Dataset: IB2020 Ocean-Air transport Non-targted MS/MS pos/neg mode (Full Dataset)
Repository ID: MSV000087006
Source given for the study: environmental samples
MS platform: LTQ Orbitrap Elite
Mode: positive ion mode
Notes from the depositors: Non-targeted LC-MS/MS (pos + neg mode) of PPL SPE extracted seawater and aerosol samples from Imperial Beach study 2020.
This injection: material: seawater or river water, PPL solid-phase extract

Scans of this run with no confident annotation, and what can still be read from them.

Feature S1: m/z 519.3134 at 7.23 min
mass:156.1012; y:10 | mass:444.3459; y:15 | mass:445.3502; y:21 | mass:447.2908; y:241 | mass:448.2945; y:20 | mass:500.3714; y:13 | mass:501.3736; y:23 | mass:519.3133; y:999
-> Tentatively CCCCCCCOCCOCCOCCOCCOCCOCCOCCOCCC(=O)O (C24H48O10, [M+Na]+). Confidence 0.67.
Chance of each structure for C24H48O10 [M+Na]+: 67% CCCCCCCOCCOCCOCCOCCOCCOCCOCCOCCC(=O)O; 5% CC(O)COC(C)COC(C)COC(C)COC(C)COC(C)COC(C)COCCC(=O)O; 28% something else
Peaks: 447.2908 C21H44NaO8+ (C3H4O2 lost); 519.3133 C24H48NaO10+ precursor

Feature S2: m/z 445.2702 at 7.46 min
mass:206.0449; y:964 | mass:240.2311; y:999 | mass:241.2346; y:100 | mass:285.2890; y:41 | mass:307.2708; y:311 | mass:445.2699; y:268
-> [M+Na]+ of C20H42N2O5S; probably CCCCCCCCCCCC(=O)NCCC[N+](C)(C)CC(O)CS(=O)(=O)[O-] or a near isomer. Class: Fatty Acyls. Confidence 0.78.
Chance of each structure for C20H42N2O5S [M+Na]+: 78% CCCCCCCCCCCC(=O)NCCC[N+](C)(C)CC(O)CS(=O)(=O)[O-]; 22% something else
Peaks: 206.0449 C5H13NNaO4S+; 240.2311 C15H30NO+; 285.2890 C17H37N2O+; 307.2708 C17H36N2NaO+; 445.2699 C20H42N2NaO5S+ precursor

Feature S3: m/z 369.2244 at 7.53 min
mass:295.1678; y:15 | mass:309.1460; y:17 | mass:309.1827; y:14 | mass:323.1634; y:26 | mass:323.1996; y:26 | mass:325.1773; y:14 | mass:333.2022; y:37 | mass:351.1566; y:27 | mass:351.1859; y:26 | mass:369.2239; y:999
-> Tentative composition C18H34NaO6+. This scan alone may not settle the call.

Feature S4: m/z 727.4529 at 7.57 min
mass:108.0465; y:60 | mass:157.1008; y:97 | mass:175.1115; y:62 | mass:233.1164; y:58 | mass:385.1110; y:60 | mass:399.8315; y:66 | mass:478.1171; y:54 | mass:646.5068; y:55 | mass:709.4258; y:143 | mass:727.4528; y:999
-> Tentative composition C41H63N2O9+. This scan alone may not settle the call.

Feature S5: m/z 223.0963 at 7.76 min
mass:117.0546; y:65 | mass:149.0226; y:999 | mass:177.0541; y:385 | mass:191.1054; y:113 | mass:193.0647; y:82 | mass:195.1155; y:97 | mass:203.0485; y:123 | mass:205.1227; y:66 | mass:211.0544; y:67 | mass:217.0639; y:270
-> Tentatively Diethyl phthalate, CCOC(=O)c1ccccc1C(=O)OCC (C12H14O4, [M+H]+). Confidence 0.64.
Chance of each structure for C12H14O4 [M+H]+: 64% Diethyl phthalate, CCOC(=O)c1ccccc1C(=O)OCC; 36% something else
Peaks: 117.0546 C5H9O3+; 149.0226 C8H5O3+ (C4H10O lost); 177.0541 C10H9O3+ (C2H6O lost)

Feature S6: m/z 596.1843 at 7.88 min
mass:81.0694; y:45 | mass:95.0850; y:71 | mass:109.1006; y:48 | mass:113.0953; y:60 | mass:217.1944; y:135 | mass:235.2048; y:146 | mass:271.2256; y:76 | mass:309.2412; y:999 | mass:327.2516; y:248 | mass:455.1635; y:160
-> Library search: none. No confident formula. Mass differences fit C2H8NO4P to 455.1635. Low-mass fragments fit 113.0953 C7H13O+, 95.0850 C7H11+.

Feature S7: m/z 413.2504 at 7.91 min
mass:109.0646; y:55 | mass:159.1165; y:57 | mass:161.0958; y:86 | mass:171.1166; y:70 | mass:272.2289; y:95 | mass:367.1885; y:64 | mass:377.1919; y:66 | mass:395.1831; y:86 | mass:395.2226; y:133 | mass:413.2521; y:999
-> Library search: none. No confident formula. Low-mass fragments fit 159.1165 C12H15+, 109.0646 C7H9O+.

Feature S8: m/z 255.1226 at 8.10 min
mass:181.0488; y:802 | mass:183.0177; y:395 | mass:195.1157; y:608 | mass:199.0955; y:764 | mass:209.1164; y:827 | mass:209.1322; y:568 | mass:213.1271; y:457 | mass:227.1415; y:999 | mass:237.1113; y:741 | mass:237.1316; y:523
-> The ion is C13H19O5+. This scan alone may not settle the call.
